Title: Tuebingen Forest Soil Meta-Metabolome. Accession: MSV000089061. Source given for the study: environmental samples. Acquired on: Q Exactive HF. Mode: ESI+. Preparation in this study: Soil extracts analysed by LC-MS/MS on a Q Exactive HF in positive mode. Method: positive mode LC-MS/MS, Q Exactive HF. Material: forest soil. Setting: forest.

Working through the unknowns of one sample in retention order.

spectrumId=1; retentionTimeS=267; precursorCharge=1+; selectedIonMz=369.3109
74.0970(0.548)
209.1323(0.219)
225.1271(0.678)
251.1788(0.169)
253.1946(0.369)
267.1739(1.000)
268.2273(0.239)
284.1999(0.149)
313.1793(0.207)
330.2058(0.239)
Ion formula probably C21H41N2O3+. Another ion of the same compound would help confirm this. Some main peaks are unassigned, so the spectrum may be mixed.

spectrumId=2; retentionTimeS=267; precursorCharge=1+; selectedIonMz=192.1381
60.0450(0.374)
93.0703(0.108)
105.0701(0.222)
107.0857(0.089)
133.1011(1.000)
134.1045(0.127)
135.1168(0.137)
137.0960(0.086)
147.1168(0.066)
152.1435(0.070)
Likely formula C12H17NO ([M+H]+, ion C12H18NO+).
Peak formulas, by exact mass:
137.0960 C9H13O+
107.0857 C8H11+
105.0701 C8H9+
93.0703 C7H9+
60.0450 C2H6NO+

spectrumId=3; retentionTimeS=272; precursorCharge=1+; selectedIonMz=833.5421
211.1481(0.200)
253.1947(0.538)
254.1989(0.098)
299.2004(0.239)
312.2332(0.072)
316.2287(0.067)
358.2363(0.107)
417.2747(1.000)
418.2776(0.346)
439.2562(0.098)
Possibly a dimer of the ion at 417.2747. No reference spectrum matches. Formula: undetermined.
